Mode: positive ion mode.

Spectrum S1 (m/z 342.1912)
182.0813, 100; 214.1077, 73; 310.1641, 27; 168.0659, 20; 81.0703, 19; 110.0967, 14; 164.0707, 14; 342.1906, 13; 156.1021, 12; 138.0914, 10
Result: Tentatively COC(=O)C1(C(O)C2C=CCCC2)N(C)C(=O)C(CCO)C1(C)O or a related isomer (C17H27NO6, [M+H]+). Estimated probability 0.51. Retention time: 3.0 min.
Peaks: m/z 81.0703 C6H9+ | m/z 110.0967 C7H12N+ | m/z 138.0914 C8H12NO+ | m/z 156.1021 C8H14NO2+ | m/z 164.0707 C9H10NO2+ | m/z 168.0659 C8H10NO3+ | m/z 182.0813 C9H12NO3+ | m/z 214.1077 C10H16NO4+ | m/z 342.1906 C17H28NO6+ (precursor)
Candidates for C17H27NO6 [M+H]+, with the chance of each: COC(=O)C1(C(O)C2C=CCCC2)N(C)C(=O)C(CCO)C1(C)O (26%) | not listed (74%)

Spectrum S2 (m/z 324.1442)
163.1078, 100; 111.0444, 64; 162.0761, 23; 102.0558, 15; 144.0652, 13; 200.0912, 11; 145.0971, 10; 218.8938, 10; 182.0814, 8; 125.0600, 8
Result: Tentative composition C16H22NO6+. Estimated probability 0.70. Retention time: 3.0 min.
Peaks: m/z 102.0558 C4H8NO2+ | m/z 111.0444 C6H7O2+ | m/z 125.0600 C7H9O2+ | m/z 144.0652 C6H10NO3+ | m/z 162.0761 C6H12NO4+ | m/z 182.0814 C9H12NO3+ | m/z 200.0912 C9H14NO4+

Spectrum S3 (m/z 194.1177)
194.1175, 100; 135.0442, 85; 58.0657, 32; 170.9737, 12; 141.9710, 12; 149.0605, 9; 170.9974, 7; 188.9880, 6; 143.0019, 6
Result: Tentatively (4-carboxyphenyl)methyl-trimethylazanium, C[N+](C)(C)Cc1ccc(C(=O)O)cc1 or a related isomer (C11H16NO2, [M]+). Estimated probability 0.52. Retention time: 3.1 min.
Peaks: m/z 58.0657 C3H8N+ | m/z 135.0442 C8H7O2+ (C3H9N lost) | m/z 149.0605 C9H9O2+ (C2H7N lost) | m/z 194.1175 C11H16NO2+ (precursor)
Candidates for C11H16NO2 [M]+, with the chance of each: (4-carboxyphenyl)methyl-trimethylazanium, C[N+](C)(C)Cc1ccc(C(=O)O)cc1 (33%) | (3-carboxyphenyl)methyl-trimethylazanium, C[N+](C)(C)Cc1cccc(C(=O)O)c1 (6%) | not listed (61%)

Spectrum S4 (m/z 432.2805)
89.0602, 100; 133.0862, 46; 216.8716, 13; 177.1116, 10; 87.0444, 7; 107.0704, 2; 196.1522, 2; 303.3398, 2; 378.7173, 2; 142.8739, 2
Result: Likely Nonaethylene glycol, OCCOCCOCCOCCOCCOCCOCCOCCOCCO (C18H38O10, [M+NH4]+). Likely class: Organooxygen compounds. Estimated probability 0.85. Retention time: 3.1 min.
Peaks: m/z 87.0444 C4H7O2+ | m/z 89.0602 C4H9O2+ from *CCOCCO | m/z 133.0862 C6H13O3+ from *CCOCCOCCO | m/z 177.1116 C8H17O4+ from *CCOCCOCCOCCO
Candidates for C18H38O10 [M+NH4]+, with the chance of each: Nonaethylene glycol, OCCOCCOCCOCCOCCOCCOCCOCCOCCO (85%) | not listed (15%)

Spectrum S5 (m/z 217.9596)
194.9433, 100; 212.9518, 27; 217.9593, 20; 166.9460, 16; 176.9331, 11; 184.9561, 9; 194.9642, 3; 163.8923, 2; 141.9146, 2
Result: Likely inorganic or metal-containing ion. Estimated probability 0.80. Retention time: 3.1 min.

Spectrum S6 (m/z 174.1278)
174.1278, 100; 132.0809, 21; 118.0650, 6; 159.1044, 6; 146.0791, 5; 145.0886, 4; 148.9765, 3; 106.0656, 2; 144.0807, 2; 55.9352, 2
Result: Likely 2,2,4-Trimethyl-1,2-dihydroquinoline, CC1=CC(C)(C)Nc2ccccc21 (C12H15N, [M+H]+). Likely class: Quinolines and derivatives. Estimated probability 0.88. Retention time: 3.1 min.
Peaks: m/z 106.0656 C7H8N+ (C5H8 lost) | m/z 118.0650 C8H8N+ (C4H8 lost) | m/z 132.0809 C9H10N+ (C3H6 lost) | m/z 144.0807 C10H10N+ (C2H6 lost) | m/z 145.0886 C10H11N+• | m/z 159.1044 C11H13N+• | m/z 174.1278 C12H16N+ (precursor)
Candidates for C12H15N [M+H]+, with the chance of each: 2,2,4-Trimethyl-1,2-dihydroquinoline, CC1=CC(C)(C)Nc2ccccc21 (88%) | not listed (12%)

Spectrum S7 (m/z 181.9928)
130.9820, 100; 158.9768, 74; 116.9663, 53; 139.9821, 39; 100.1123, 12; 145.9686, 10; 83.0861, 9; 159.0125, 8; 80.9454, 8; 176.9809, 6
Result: Likely inorganic or metal-containing ion. Estimated probability 0.80. Retention time: 3.1 min.

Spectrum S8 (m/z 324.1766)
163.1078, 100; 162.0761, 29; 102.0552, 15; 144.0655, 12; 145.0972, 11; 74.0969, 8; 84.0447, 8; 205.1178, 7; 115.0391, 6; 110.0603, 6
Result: Likely formula C12H25N3O7 ([M+H]+, ion C12H26N3O7+). Likely class: Organooxygen compounds. Estimated probability 0.98. Retention time: 3.2 min.
Peaks: m/z 74.0969 C4H12N+ | m/z 84.0447 C4H6NO+ | m/z 102.0552 C4H8NO2+ | m/z 110.0603 C6H8NO+ | m/z 115.0391 C5H7O3+ | m/z 144.0655 C6H10NO3+ | m/z 145.0972 C6H13N2O2+ | m/z 162.0761 C6H12NO4+ | m/z 163.1078 C6H15N2O3+ | m/z 205.1178 C8H17N2O4+
Candidates for C12H25N3O7 [M+H]+, with the chance of each: 4-O-(6-Amino-6-deoxy-glucopyranosyl)-2-deoxy-streptamine, NCC1OC(OC2C(N)CC(N)C(O)C2O)C(O)C(O)C1O (27%) | Paromamine, NC1CC(N)C(OC2OC(CO)C(O)C(O)C2N)C(O)C1O (21%) | Tobramycin, fragment AB or degraded, NC1CC(N)C(OC2OC(CO)C(O)C(N)C2O)C(O)C1O (10%) | not listed (42%)

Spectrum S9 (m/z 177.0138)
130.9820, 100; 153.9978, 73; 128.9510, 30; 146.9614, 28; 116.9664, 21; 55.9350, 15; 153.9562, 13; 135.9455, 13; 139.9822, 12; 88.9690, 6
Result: Likely inorganic or metal-containing ion. Estimated probability 0.80. Retention time: 3.2 min.

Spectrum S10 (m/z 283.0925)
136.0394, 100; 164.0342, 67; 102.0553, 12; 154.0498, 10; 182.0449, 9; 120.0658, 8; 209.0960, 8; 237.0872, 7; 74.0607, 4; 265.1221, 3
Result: Tentatively N-(3-formamido-2-hydroxybenzoyl)-l-threonine, CC(O)C(NC(=O)c1cccc(NC=O)c1O)C(=O)O or a related isomer (C12H14N2O6, [M+H]+). Likely class: Benzene and substituted derivatives. Estimated probability 0.51. Retention time: 3.2 min.
Peaks: m/z 74.0607 C3H8NO+ | m/z 102.0553 C4H8NO2+ | m/z 120.0658 C4H10NO3+ | m/z 136.0394 C7H6NO2+ | m/z 154.0498 C7H8NO3+ | m/z 164.0342 C8H6NO3+ | m/z 182.0449 C8H8NO4+ | m/z 237.0872 C11H13N2O4+ (CH2O2 lost)
Candidates for C12H14N2O6 [M+H]+, with the chance of each: N-(3-formamido-2-hydroxybenzoyl)-l-threonine, CC(O)C(NC(=O)c1cccc(NC=O)c1O)C(=O)O (34%) | COC(=O)C(CO)NC(=O)c1cccc(NC=O)c1O (5%) | CC(OC(=O)c1cccc(NC=O)c1O)C(N)C(=O)O (in silico) (4%) | not listed (57%)

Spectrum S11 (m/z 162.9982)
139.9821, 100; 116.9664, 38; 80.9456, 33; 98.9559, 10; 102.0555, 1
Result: Likely inorganic or metal-containing ion. Estimated probability 0.80. Retention time: 3.3 min.

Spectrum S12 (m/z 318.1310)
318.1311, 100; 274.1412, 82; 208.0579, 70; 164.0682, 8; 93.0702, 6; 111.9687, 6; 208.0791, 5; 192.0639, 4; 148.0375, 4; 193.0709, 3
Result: Tentatively CC12OC(=O)C1(C(O)C1C=CCCC1)NC(=O)C2CCO (C15H21NO5, [M+Na]+). Estimated probability 0.66. Retention time: 3.3 min.
Peaks: m/z 93.0702 C7H9+ | m/z 148.0375 C6H7NNaO2+ | m/z 164.0682 C7H11NNaO2+ | m/z 192.0639 C8H11NNaO3+ | m/z 208.0579 C8H11NNaO4+ | m/z 274.1412 C14H21NNaO3+ (CO2 lost) | m/z 318.1311 C15H21NNaO5+ (precursor)
Candidates for C15H21NO5 [M+Na]+, with the chance of each: CC12OC(=O)C1(C(O)C1C=CCCC1)NC(=O)C2CCO (66%) | CC12OCCC1C(=O)NC2(C(=O)O)C(O)C1C=CCCC1 (5%) | not listed (29%)

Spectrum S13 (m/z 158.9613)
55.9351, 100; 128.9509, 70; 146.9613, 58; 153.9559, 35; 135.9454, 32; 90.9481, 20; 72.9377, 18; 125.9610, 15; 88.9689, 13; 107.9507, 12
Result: Likely inorganic or metal-containing ion. Estimated probability 0.80. Retention time: 3.3 min.

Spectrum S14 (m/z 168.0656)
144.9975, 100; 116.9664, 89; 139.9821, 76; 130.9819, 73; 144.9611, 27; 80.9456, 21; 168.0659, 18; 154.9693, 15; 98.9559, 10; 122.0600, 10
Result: Ion formula C8H10NO3+; adduct and structure open. Another ion of the same compound would help confirm this. Much of the strong signal is not assigned to this ion. Retention time: 3.3 min.

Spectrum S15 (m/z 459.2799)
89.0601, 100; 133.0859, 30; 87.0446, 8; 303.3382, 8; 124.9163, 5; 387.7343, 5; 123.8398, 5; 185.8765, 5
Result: Likely decaethylene glycol, OCCOCCOCCOCCOCCOCCOCCOCCOCCOCCO (C20H42O11, [M+H]+). Likely class: Organooxygen compounds. Estimated probability 0.89. Retention time: 3.3 min.
Peaks: m/z 87.0446 C4H7O2+ | m/z 89.0601 C4H9O2+ from *CCOCCO | m/z 133.0859 C6H13O3+ from *CCOCCOCCO
Candidates for C20H42O11 [M+H]+, with the chance of each: decaethylene glycol, OCCOCCOCCOCCOCCOCCOCCOCCOCCOCCO (89%) | not listed (11%)

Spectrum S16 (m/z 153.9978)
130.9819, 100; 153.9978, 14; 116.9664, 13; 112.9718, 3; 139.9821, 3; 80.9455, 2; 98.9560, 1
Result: Likely inorganic or metal-containing ion. Estimated probability 0.80. Retention time: 3.3 min.

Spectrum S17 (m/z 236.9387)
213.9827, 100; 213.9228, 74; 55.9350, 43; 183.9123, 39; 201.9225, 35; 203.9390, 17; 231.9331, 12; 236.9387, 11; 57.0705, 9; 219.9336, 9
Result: Likely inorganic or metal-containing ion. Estimated probability 0.80. Retention time: 3.4 min.

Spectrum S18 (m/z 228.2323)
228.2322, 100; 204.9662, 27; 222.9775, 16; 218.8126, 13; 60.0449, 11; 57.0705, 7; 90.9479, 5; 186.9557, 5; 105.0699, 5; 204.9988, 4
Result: Tentative composition C14H30NO+. Retention time: 3.4 min.

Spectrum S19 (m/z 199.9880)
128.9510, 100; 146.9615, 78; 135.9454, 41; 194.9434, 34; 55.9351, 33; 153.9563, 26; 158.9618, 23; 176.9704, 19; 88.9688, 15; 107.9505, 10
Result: Likely inorganic or metal-containing ion. Estimated probability 0.80. Retention time: 3.5 min.

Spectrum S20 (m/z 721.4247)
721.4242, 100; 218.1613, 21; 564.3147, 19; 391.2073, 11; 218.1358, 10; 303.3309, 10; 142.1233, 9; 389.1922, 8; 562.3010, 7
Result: Ion formula C36H62N2NaO11+; adduct and structure open. Likely class: Organooxygen compounds. Another ion of the same compound would help confirm this. Estimated probability 0.98. Retention time: 3.5 min.
Peaks: m/z 142.1233 C8H16NO+ | m/z 389.1922 C17H29N2O8+ | m/z 391.2073 C17H31N2O8+ | m/z 564.3147 C28H47NNaO9+ | m/z 721.4242 C36H62N2NaO11+ (precursor)

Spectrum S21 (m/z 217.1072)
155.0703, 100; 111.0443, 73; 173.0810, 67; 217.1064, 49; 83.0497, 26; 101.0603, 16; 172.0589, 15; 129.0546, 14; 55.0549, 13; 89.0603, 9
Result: Tentatively Lactone G (AA-DEG), O=C1CCCCC(=O)OCCOCCO1 (C10H16O5, [M+H]+). Estimated probability 0.61. Retention time: 3.6 min.
Peaks: m/z 55.0549 C4H7+ | m/z 83.0497 C5H7O+ | m/z 89.0603 C4H9O2+ | m/z 101.0603 C5H9O2+ | m/z 111.0443 C6H7O2+ | m/z 129.0546 C6H9O3+ (C4H8O2 lost) | m/z 155.0703 C8H11O3+ (C2H6O2 lost) | m/z 173.0810 C8H13O4+ (C2H4O lost) | m/z 217.1064 C10H17O5+ (precursor)
Candidates for C10H16O5 [M+H]+, with the chance of each: Lactone G (AA-DEG), O=C1CCCCC(=O)OCCOCCO1 (61%) | not listed (39%)

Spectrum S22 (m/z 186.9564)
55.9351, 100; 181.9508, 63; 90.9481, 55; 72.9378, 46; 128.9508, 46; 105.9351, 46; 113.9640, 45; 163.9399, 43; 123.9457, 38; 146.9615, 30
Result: Likely inorganic or metal-containing ion. Estimated probability 0.80. Retention time: 3.6 min.

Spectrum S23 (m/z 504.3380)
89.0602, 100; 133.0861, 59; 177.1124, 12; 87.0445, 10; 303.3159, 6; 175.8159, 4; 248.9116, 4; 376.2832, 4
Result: Tentatively CCOCCOCCOCCOCCOCCOCCOCCOCCOCCOCCO (C22H46O11, [M+NH4]+). Likely class: Organooxygen compounds. Estimated probability 0.62. Retention time: 3.6 min.
Peaks: m/z 87.0445 C4H7O2+ | m/z 89.0602 C4H9O2+ | m/z 133.0861 C6H13O3+ | m/z 177.1124 C8H17O4+
Candidates for C22H46O11 [M+NH4]+, with the chance of each: CCOCCOCCOCCOCCOCCOCCOCCOCCOCCOCCO (62%) | OCCOCCOCCOCCOCCCCOCCOCCOCCOCCOCCO (3%) | not listed (35%)

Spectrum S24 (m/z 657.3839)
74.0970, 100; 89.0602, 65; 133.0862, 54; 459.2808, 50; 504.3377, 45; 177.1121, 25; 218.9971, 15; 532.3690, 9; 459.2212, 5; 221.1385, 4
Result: By mass alone: 133.0862 C6H13O3+, 89.0602 C4H9O2+. Retention time: 3.6 min.

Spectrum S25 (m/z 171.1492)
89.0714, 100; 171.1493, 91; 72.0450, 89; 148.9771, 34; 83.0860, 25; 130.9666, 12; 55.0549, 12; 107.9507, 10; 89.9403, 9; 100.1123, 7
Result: Likely formula C9H18N2O ([M+H]+, ion C9H19N2O+). Estimated probability 0.88. Retention time: 3.6 min.
Peaks: m/z 55.0549 C4H7+ | m/z 72.0450 C3H6NO+ (C6H13N lost) | m/z 83.0860 C6H11+ (C3H8N2O lost) | m/z 89.0714 C3H9N2O+ (C6H10 lost) | m/z 100.1123 C6H14N+ (C3H5NO lost) | m/z 171.1493 C9H19N2O+ (precursor)
Candidates for C9H18N2O [M+H]+, with the chance of each: 3-Cyclohexyl-1,1-dimethylurea, CN(C)C(=O)NC1CCCCC1 (49%) | not listed (51%)

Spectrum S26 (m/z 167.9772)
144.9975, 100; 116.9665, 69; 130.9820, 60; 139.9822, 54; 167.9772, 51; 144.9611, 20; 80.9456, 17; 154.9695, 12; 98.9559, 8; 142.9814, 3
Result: Likely inorganic or metal-containing ion. Estimated probability 0.80. Retention time: 3.7 min.

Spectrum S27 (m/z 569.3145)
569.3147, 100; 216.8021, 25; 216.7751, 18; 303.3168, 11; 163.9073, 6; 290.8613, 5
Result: Ion formula C24H50NaO13+; adduct and structure open. Another ion of the same compound would help confirm this. Retention time: 3.7 min.

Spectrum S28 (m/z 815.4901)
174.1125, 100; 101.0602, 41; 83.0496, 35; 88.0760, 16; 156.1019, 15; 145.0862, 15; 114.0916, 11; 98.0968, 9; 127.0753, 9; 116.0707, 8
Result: Tentatively COC1C(O)CC(=O)OC(C)CC=CC=CC(OC2CCC(N)C(C)O2)C(C)CC(CC=O)C1OC1OC(C)C(OC2CC(C)(O)C(O)C(C)O2)C(N(C)C)C1O (C41H70N2O14, [M+H]+). Estimated probability 0.60. Retention time: 3.8 min.
Peaks: m/z 83.0496 C5H7O+ | m/z 88.0760 C4H10NO+ | m/z 98.0968 C6H12N+ | m/z 101.0602 C5H9O2+ | m/z 114.0916 C6H12NO+ | m/z 116.0707 C5H10NO2+ | m/z 127.0753 C7H11O2+ | m/z 145.0862 C7H13O3+ | m/z 156.1019 C8H14NO2+ | m/z 174.1125 C8H16NO3+
Candidates for C41H70N2O14 [M+H]+, with the chance of each: COC1C(O)CC(=O)OC(C)CC=CC=CC(OC2CCC(N)C(C)O2)C(C)CC(CC=O)C1OC1OC(C)C(OC2CC(C)(O)C(O)C(C)O2)C(N(C)C)C1O (60%) | not listed (40%)

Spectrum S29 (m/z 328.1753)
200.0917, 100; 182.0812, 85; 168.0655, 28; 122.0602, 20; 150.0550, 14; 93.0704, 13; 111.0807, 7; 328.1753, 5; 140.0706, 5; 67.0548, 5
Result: Tentatively COC(=O)C1(C(O)C2C=CCCC2)NC(=O)C(CCO)C1(C)O (C16H25NO6, [M+H]+). Estimated probability 0.53. Retention time: 3.8 min.
Peaks: m/z 67.0548 C5H7+ | m/z 93.0704 C7H9+ | m/z 111.0807 C7H11O+ | m/z 122.0602 C7H8NO+ | m/z 140.0706 C7H10NO2+ | m/z 150.0550 C8H8NO2+ | m/z 168.0655 C8H10NO3+ | m/z 182.0812 C9H12NO3+ | m/z 200.0917 C9H14NO4+ | m/z 328.1753 C16H26NO6+ (precursor)
Candidates for C16H25NO6 [M+H]+, with the chance of each: COC(=O)C1(C(O)C2C=CCCC2)NC(=O)C(CCO)C1(C)O (53%) | not listed (47%)

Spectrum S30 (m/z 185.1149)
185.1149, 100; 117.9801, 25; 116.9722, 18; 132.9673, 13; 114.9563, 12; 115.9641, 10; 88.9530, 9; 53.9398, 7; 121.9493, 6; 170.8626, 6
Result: Likely inorganic or metal-containing ion. Estimated probability 0.80. Retention time: 3.8 min.

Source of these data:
Instrument: Q Exactive HF
Preparation in this study: Natural product standards at 5 ug/mL; DDA LC-MS/MS on Q Exactive HF with stepped normalized collision energy 20-30-40.
Dose: 5 ug/mL
Material: natural product standards
Run type: standard
Method: DDA, stepped NCE 20-30-40, Q Exactive HF
Dataset: CMFI Mass Spec Seminar Test Data
Keywords: Natural Products
